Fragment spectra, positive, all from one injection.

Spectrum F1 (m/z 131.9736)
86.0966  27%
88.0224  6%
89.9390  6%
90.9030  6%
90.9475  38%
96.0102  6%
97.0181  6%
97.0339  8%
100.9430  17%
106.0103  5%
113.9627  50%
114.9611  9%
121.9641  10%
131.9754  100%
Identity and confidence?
Reads as inorganic or metal-containing ion. (p = 0.80). Elutes at 610 s.

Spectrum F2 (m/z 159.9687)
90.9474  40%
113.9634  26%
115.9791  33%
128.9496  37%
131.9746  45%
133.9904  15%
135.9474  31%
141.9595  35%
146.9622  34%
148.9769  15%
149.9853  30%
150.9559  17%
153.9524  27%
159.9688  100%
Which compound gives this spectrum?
Reads as inorganic or metal-containing ion. (p = 0.80). Elutes at 615 s.

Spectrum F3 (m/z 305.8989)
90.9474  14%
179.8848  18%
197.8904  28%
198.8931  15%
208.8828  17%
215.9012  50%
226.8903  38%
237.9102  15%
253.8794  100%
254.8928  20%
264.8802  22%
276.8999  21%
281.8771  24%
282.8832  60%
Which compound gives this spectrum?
Reads as inorganic or metal-containing ion. (p = 0.80). Elutes at 616 s.

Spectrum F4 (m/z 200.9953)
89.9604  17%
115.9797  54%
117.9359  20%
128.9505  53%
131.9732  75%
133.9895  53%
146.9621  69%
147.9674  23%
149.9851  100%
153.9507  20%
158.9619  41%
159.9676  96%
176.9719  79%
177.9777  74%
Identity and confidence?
Reads as inorganic or metal-containing ion. A better scan would help confirm this. (p = 0.78). Elutes at 616 s.

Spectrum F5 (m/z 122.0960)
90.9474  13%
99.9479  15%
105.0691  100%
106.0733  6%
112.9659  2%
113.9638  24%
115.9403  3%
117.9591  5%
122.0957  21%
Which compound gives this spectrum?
Ion formula C8H12N+; adduct and structure open. A better scan would help confirm this. (p = 0.96). Elutes at 619 s.
Peaks: 122.0957 precursor; 105.0691 C8H9+ (NH3 lost)

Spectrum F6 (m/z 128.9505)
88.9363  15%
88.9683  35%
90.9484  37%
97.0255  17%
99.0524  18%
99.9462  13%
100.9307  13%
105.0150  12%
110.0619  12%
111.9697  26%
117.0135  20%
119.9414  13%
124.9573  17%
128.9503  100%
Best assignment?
Best ion formula, uncertain: C2H3Cl2O2+. A better scan would help confirm this. Much of the strong signal is not assigned to this ion. Elutes at 620 s.

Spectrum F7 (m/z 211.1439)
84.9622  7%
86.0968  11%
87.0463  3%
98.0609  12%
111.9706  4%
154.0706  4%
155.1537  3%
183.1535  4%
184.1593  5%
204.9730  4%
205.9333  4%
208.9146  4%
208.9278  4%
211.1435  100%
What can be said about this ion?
Best ion formula, uncertain: C11H19N2O2+. Elutes at 625 s.

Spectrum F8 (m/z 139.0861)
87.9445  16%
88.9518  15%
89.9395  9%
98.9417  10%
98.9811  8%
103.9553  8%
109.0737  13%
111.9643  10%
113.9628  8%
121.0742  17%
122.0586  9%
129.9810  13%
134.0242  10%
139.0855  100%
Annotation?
Best ion formula, uncertain: C7H11N2O+. Elutes at 626 s.

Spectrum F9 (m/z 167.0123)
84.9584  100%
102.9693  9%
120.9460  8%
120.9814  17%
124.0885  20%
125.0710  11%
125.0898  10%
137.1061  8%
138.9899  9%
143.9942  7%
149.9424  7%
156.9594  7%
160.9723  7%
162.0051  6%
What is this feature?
Probably not a sample metabolite as such: calcium adduct ion, CaC5H7N2O2+. (p = 0.89). Elutes at 629 s.

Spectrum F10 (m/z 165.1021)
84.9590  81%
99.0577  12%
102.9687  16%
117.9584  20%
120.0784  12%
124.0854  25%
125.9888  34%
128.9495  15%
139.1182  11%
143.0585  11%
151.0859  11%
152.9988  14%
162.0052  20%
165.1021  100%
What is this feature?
Best ion formula, uncertain: C9H13N2O+. Much of the strong signal is not assigned to this ion. Elutes at 634 s.

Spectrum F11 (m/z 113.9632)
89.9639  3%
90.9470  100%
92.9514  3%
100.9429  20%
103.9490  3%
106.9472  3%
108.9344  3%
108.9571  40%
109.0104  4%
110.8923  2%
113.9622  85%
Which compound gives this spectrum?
Reads as inorganic or metal-containing ion. (p = 0.80). Elutes at 640 s.

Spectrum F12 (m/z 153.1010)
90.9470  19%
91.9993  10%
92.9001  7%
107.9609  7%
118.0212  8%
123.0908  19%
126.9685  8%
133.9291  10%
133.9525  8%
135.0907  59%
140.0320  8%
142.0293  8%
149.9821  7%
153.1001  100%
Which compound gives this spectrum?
Best ion formula, uncertain: C8H13N2O+. A better scan would help confirm this. Elutes at 641 s.

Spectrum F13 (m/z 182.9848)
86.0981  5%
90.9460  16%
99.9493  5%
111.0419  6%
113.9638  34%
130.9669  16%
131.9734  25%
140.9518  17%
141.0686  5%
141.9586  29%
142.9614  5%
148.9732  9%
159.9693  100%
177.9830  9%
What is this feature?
Reads as inorganic or metal-containing ion. A better scan would help confirm this. (p = 0.78). Elutes at 647 s.

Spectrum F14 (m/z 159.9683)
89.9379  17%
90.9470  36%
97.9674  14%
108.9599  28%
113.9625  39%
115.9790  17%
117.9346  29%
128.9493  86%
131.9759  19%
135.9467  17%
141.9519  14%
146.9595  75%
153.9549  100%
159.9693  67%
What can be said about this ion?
Reads as inorganic or metal-containing ion. (p = 0.80). Elutes at 648 s.

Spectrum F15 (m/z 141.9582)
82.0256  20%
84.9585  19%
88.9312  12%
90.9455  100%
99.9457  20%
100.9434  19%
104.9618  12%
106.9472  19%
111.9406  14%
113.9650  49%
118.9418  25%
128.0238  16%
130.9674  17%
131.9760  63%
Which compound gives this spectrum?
Reads as inorganic or metal-containing ion. A better scan would help confirm this. (p = 0.78). Elutes at 653 s.

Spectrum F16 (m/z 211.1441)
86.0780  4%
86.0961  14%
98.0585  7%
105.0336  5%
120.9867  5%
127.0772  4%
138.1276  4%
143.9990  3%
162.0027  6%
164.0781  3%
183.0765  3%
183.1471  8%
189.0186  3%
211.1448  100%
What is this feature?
C11H19N2O2+; most likely C11H18N2O2 as [M+H]+. No structure assigned. Elutes at 657 s.

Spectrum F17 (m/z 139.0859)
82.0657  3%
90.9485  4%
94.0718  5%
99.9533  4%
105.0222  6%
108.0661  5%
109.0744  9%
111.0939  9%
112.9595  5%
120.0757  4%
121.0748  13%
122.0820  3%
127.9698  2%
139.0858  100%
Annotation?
Ion formula C7H11N2O+; adduct and structure open. A better scan would help confirm this. Elutes at 658 s.

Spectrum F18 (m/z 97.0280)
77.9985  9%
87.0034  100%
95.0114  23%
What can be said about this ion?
Best ion formula, uncertain: C5H5O2+. A better scan would help confirm this. Elutes at 662 s.

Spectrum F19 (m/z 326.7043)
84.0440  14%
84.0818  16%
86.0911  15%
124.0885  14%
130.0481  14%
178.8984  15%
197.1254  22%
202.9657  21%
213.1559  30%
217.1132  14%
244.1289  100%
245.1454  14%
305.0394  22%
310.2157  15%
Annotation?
By mass alone: 84.0818 C5H10N+. Elutes at 671 s.

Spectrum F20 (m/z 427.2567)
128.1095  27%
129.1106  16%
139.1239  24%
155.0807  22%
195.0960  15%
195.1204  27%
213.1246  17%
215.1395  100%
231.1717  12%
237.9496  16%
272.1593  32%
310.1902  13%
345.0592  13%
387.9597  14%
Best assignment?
By mass alone: 139.1239 C8H15N2+. Elutes at 673 s.

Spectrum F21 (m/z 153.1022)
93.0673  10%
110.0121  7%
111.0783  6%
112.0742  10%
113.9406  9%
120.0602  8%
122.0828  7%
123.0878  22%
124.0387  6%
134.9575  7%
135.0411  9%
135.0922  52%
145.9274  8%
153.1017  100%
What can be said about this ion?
Best ion formula, uncertain: C8H13N2O+. Elutes at 675 s.

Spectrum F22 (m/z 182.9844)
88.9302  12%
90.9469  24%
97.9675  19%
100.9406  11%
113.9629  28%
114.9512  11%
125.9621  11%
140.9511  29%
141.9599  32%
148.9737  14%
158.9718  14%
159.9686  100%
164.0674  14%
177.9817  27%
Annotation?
Reads as inorganic or metal-containing ion. A better scan would help confirm this. (p = 0.78). Elutes at 678 s.

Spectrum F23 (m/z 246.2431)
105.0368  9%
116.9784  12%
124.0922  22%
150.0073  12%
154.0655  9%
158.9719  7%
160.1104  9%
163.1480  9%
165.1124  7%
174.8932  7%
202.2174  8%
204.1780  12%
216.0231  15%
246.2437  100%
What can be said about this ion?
Best ion formula, uncertain: C14H32NO2+. A better scan would help confirm this. Elutes at 684 s.

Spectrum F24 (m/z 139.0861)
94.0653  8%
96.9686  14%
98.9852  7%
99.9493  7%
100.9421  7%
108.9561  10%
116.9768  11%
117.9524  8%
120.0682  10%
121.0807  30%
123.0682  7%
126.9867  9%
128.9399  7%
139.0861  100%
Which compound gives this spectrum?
Best ion formula, uncertain: C7H11N2O+. A better scan would help confirm this. Elutes at 687 s.

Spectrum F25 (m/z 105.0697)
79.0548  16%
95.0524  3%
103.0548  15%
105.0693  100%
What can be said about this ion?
Ion formula C8H9+; adduct and structure open. Elutes at 689 s.

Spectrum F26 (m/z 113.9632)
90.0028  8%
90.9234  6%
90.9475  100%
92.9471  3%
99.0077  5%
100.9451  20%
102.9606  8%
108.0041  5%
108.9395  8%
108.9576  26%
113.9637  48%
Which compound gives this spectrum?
Reads as inorganic or metal-containing ion. (p = 0.80). Elutes at 693 s.

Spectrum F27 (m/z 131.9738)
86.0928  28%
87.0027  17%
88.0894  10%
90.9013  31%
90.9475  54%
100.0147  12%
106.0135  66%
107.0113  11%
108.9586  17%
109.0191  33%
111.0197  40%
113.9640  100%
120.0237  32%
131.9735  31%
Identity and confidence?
Mass differences fit H2O to 113.9640. Elutes at 697 s.

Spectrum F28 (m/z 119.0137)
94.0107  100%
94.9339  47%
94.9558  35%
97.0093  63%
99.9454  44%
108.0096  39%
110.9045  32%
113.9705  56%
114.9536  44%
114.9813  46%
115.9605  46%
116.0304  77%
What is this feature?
Reads as inorganic or metal-containing ion. A better scan would help confirm this. (p = 0.76). Elutes at 698 s.

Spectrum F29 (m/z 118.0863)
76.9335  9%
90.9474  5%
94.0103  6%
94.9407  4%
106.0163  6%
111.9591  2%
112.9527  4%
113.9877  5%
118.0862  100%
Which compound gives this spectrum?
Best ion formula, uncertain: C5H12NO2+. Elutes at 699 s.

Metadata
Source given for the study: Escherichia coli
Mass spectrometer: maXis 4G
Material: culture supernatant
Medium: tryptic soy broth
Extract: solid-phase extraction, methanol eluate
Title: AMG Bloom Attack
Tags: bacteria, cultures, bloom
